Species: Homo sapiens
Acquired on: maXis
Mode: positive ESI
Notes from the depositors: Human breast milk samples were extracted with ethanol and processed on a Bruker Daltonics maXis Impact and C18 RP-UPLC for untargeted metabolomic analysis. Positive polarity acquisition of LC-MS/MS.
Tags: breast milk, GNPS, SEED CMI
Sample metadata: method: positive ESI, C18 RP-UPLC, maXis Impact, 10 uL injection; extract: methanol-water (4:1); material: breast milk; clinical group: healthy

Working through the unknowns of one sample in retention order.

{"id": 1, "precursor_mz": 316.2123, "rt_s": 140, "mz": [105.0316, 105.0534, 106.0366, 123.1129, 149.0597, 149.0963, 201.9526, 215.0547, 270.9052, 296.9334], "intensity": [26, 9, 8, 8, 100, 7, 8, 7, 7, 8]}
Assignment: Best ion formula, uncertain: C16H30NO5+. This scan alone may not settle the call.
Assigned peaks: 149.0597 = C9H9O2+; 149.0963 = C10H13O+

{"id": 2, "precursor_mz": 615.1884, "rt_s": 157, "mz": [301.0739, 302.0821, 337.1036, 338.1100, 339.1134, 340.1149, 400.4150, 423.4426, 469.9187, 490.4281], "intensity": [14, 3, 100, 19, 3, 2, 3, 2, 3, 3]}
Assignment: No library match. No formula scored well.

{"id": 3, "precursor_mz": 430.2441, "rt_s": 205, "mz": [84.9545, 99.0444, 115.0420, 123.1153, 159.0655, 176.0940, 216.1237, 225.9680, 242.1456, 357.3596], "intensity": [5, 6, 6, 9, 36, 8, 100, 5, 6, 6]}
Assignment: Best ion formula, uncertain: C21H36NO8+. This scan alone may not settle the call.
Assigned peaks: 99.0444 = C5H7O2+; 159.0655 = C7H11O4+; 216.1237 = C10H18NO4+

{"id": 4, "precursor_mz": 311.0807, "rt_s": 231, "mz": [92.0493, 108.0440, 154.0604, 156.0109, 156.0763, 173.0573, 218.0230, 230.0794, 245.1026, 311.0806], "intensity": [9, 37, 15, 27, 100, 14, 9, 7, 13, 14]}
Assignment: Likely Sulfadimethoxine, COc1cc(NS(=O)(=O)c2ccc(N)cc2)nc(OC)n1 (C12H14N4O4S, [M+H]+). Class: Benzene and substituted derivatives.
Assigned peaks: 92.0493 = C6H6N+ (*c1ccc(N)cc1); 108.0440 = C6H6NO+; 154.0604 = C6H8N3O2+ (*Nc1cc(OC)nc(OC)n1); 156.0109 = C6H6NO2S+ (*S(=O)(=O)c1ccc(N)cc1); 156.0763 = C6H10N3O2+ (*Nc1cc(OC)nc(OC)n1); 218.0230 = C6H8N3O4S+ (*S(=O)(=O)Nc1cc(OC)nc(OC)n1); 245.1026 = C12H13N4O2+ (H2O2S lost); 311.0806 = C12H15N4O4S+ (precursor)
Candidates for C12H14N4O4S [M+H]+, with the chance of each: Sulfadimethoxine, COc1cc(NS(=O)(=O)c2ccc(N)cc2)nc(OC)n1 (0.79); sulphamoprine, COc1cc(OC)nc(NS(=O)(=O)c2ccc(N)cc2)n1 (0.09); Sulfadoxine, COc1ncnc(NS(=O)(=O)c2ccc(N)cc2)c1OC (0.05); other (0.07)

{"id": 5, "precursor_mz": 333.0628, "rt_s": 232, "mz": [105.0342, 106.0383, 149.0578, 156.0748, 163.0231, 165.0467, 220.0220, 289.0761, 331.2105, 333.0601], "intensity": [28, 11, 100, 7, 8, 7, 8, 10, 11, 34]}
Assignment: Tentatively Sulfadimethoxine, COc1cc(NS(=O)(=O)c2ccc(N)cc2)nc(OC)n1 (C12H14N4O4S, [M+Na]+). This ion alone may not settle the call.
Assigned peaks: 105.0342 = C7H5O+; 149.0578 = C7H10NaO2+; 163.0231 = C4H4N4NaO2+; 333.0601 = C12H14N4NaO4S+ (precursor)

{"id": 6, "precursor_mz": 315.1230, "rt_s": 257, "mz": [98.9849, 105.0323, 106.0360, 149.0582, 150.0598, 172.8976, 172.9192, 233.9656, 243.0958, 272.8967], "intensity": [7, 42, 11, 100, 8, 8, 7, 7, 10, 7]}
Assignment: Best ion formula, uncertain: C18H19O5+. Some main peaks are unassigned, so the spectrum may be mixed.

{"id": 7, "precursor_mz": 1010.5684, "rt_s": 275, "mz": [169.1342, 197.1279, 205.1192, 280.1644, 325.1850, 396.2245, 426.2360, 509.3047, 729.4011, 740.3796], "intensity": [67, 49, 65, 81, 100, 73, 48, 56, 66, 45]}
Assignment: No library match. No formula scored well. Low-mass fragments fit 169.1342 C9H17N2O+.

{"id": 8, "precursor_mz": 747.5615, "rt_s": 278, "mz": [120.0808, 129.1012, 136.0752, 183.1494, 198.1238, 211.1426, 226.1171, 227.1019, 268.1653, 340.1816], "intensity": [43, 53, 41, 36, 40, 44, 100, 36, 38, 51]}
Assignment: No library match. No formula scored well. Low-mass fragments fit 120.0808 C8H10N+.

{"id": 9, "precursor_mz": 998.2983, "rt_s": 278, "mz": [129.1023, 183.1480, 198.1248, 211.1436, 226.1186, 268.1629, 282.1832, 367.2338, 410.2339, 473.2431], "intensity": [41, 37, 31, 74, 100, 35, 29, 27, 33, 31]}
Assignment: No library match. No formula scored well. Low-mass fragments fit 129.1023 C6H13N2O+.

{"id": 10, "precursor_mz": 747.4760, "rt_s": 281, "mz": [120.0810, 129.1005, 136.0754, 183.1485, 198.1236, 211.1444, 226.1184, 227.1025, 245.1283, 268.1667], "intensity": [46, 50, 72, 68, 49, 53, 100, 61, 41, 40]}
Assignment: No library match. No formula scored well. Low-mass fragments fit 120.0810 C8H10N+.

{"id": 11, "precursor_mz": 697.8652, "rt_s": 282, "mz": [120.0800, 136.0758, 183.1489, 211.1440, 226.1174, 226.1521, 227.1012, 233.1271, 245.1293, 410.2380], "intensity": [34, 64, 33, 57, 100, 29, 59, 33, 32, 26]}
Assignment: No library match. No formula scored well. Low-mass fragments fit 136.0758 C8H10NO+, 120.0800 C8H10N+.

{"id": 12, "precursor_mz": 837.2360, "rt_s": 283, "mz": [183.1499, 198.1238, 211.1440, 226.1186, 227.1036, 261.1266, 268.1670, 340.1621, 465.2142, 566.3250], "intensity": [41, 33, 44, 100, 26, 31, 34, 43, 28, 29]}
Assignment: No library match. No formula scored well.

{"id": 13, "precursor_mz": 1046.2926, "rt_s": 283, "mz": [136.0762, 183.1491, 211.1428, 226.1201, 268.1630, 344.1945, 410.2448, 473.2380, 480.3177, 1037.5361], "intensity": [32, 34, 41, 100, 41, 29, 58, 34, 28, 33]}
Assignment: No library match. No formula scored well. Low-mass fragments fit 136.0762 C8H10NO+.

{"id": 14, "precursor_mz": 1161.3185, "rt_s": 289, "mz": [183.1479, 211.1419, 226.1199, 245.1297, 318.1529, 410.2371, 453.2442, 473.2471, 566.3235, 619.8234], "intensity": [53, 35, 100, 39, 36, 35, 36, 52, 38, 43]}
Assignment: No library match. No formula scored well.

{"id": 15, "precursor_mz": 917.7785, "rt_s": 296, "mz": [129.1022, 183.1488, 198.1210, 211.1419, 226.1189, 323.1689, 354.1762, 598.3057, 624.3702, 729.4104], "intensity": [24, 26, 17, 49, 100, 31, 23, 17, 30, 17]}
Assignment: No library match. No formula scored well. Low-mass fragments fit 129.1022 C6H13N2O+.
